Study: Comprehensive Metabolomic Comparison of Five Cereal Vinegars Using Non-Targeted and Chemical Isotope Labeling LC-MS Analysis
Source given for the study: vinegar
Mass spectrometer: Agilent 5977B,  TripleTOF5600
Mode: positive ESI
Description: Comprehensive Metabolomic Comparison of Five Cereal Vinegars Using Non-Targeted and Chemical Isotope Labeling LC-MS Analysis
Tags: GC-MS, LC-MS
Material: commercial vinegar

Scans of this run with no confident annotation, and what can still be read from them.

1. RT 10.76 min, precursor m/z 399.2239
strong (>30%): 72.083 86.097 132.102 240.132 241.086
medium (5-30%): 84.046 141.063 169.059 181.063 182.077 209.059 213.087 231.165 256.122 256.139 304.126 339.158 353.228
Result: C18H31N4O6+; most likely C18H30N4O6 as [M+H]+. No structure assigned. Estimated probability 0.78.
Peak formulas, by exact mass: m/z 86.097 C5H12N+; m/z 132.102 C6H14NO2+; m/z 182.077 C4H12N3O5+; m/z 209.059 C14H9O2+; m/z 213.087 C9H13N2O4+; m/z 241.086 C15H13O3+; m/z 256.122 C15H16N2O2+•

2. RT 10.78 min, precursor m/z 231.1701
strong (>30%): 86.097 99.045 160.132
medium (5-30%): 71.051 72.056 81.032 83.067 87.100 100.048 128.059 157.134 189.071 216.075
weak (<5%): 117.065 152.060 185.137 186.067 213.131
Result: C11H23N2O3+; most likely C11H22N2O3 as [M+H]+. No structure assigned. Likely class: Carboxylic acids and derivatives. Estimated probability 0.86.
Candidates for C11H22N2O3 [M+H]+, with the chance of each: ethyl 2-[[(2S)-2-aminopropanoyl]amino]-3-methylpentanoate, CCOC(=O)C(NC(=O)C(C)N)C(C)CC (13%); other (87%)
Peak formulas, by exact mass: m/z 86.097 C5H12N+; m/z 99.045 C5H7O2+; m/z 157.134 C8H17N2O+ (C3H6O2 lost); m/z 160.132 C8H18NO2+ (C3H5NO lost)

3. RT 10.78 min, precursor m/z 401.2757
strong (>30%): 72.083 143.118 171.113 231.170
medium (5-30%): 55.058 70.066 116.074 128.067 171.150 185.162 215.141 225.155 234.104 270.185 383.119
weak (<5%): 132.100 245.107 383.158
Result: C19H37N4O5+; most likely C19H36N4O5 as [M+H]+. No structure assigned. Estimated probability 0.96.
Candidates for C19H36N4O5 [M+H]+, with the chance of each: CC(C)CC(NC(=O)C(NC(=O)C(C)NC(=O)C(N)C(C)C)C(C)C)C(=O)O (in silico) (14%); CCC(C)C(NC(=O)C(NC(=O)C(C)NC(=O)C(N)C(C)C)C(C)C)C(=O)O (11%); other (75%)
Peak formulas, by exact mass: m/z 70.066 C4H8N+; m/z 143.118 C7H15N2O+; m/z 171.113 C8H15N2O2+; m/z 171.150 C9H19N2O+; m/z 215.141 C10H19N2O3+; m/z 225.155 C7H21N4O4+; m/z 231.170 C11H23N2O3+; m/z 270.185 C18H24NO+

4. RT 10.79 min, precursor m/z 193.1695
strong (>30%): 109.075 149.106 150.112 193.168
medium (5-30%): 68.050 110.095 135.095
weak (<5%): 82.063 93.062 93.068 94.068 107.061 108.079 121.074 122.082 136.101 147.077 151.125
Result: Fragments with one fitting formula: 122.082 C4H12NO3+, 68.050 C4H6N+.

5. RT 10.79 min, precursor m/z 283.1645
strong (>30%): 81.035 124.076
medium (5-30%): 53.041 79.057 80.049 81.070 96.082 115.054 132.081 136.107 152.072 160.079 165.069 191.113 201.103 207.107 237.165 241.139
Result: Best ion formula, uncertain: C14H23N2O4+. Estimated probability 0.59.
Peak formulas, by exact mass: m/z 80.049 C5H6N+; m/z 81.070 C6H9+; m/z 96.082 C6H10N+; m/z 115.054 C9H7+; m/z 124.076 C7H10NO+; m/z 132.081 C9H10N+; m/z 152.072 C8H10NO2+; m/z 201.103 C12H13N2O+ (C2H10O3 lost)

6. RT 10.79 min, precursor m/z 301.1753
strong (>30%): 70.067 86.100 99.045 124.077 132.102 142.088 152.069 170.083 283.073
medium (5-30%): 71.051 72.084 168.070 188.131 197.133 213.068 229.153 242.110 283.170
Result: C14H25N2O5+; most likely C14H24N2O5 as [M+H]+. No structure assigned. Estimated probability 0.80.
Peak formulas, by exact mass: m/z 99.045 C5H7O2+; m/z 124.077 C7H10NO+; m/z 132.102 C6H14NO2+; m/z 142.088 C7H12NO2+; m/z 170.083 C11H10N2+•; m/z 188.131 C12H16N2+•

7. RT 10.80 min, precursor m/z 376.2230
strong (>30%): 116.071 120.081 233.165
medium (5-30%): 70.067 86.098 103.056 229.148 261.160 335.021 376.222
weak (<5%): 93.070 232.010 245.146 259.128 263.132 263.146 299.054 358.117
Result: Tentatively Leu-Phe-Pro, CC(C)CC(N)C(=O)NC(Cc1ccccc1)C(=O)N1CCCC1C(=O)O or a related isomer (C20H29N3O4, [M+H]+). Estimated probability 0.52.
Candidates for C20H29N3O4 [M+H]+, with the chance of each: Leu-Phe-Pro, CC(C)CC(N)C(=O)NC(Cc1ccccc1)C(=O)N1CCCC1C(=O)O (25%); Ile-Phe-Pro, CCC(C)C(N)C(=O)NC(Cc1ccccc1)C(=O)N1CCCC1C(=O)O (9%); Phe-Leu-Pro, CC(C)CC(NC(=O)C(N)Cc1ccccc1)C(=O)N1CCCC1C(=O)O (4%); Phe-Ile-Pro, CCC(C)C(NC(=O)C(N)Cc1ccccc1)C(=O)N1CCCC1C(=O)O (4%); other (58%)
Peak formulas, by exact mass: m/z 86.098 C5H12N+; m/z 116.071 C5H10NO2+; m/z 120.081 C8H10N+; m/z 233.165 C14H21N2O+; m/z 261.160 C15H21N2O2+; m/z 376.222 precursor

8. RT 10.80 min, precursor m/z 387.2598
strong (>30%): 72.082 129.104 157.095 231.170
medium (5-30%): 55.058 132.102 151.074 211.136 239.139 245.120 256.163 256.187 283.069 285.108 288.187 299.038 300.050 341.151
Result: The ion is C18H35N4O5+. Another ion of the same compound would help confirm this.

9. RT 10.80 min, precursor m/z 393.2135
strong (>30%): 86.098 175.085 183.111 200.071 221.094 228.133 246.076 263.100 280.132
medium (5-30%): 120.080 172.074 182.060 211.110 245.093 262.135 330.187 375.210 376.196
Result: The ion is C19H29N4O5+. Likely class: Polypeptides. Estimated probability 1.00.
Peak formulas, by exact mass: m/z 120.080 C8H10N+; m/z 182.060 C12H8NO+; m/z 200.071 C12H10NO2+; m/z 211.110 C13H13N3+•; m/z 221.094 C11H13N2O3+; m/z 228.133 C10H18N3O3+; m/z 245.093 C13H13N2O3+; m/z 246.076 C13H12NO4+; m/z 262.135 C17H16N3+

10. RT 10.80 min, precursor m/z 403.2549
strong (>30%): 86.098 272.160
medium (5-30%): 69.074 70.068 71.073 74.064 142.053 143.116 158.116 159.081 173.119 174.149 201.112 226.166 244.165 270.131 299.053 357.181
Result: Best ion formula, uncertain: C18H35N4O6+. Estimated probability 0.57.
Peak formulas, by exact mass: m/z 159.081 C11H11O+; m/z 173.119 C12H15N+•; m/z 174.149 C9H20NO2+; m/z 201.112 C10H17O4+; m/z 244.165 C11H22N3O3+; m/z 270.131 C11H18N4O4+•; m/z 272.160 C12H22N3O4+

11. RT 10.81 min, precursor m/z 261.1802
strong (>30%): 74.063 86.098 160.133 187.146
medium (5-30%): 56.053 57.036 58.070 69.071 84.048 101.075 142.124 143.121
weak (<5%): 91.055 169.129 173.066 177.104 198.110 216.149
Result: Fragments with one fitting formula: 142.124 C8H16NO+, 69.071 C5H9+.

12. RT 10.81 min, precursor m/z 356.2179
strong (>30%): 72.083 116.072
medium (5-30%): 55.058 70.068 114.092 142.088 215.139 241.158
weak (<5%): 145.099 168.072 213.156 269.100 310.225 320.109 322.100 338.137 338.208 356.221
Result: C17H30N3O5+; most likely C17H29N3O5 as [M+H]+. No structure assigned. Much of the strong signal is not assigned to this ion.

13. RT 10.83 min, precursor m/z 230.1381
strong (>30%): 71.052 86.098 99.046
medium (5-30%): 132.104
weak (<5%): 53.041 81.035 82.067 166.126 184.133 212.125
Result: Best ion formula, uncertain: C11H20NO4+. This spectrum alone may not be enough to confirm it. Much of the strong signal is not assigned to this ion.

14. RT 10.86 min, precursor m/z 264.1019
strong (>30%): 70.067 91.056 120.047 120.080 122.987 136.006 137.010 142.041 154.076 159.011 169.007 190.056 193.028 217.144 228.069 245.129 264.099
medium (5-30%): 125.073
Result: No annotation.

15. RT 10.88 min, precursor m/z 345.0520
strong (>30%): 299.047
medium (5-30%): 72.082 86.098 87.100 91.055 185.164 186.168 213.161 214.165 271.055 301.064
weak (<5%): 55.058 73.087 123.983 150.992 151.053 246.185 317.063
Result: Mass differences fit CH2O2 to 299.047. Fragments with one fitting formula: 91.055 C7H7+. Formula candidates: C16H13N2O5S+, score 0.11.
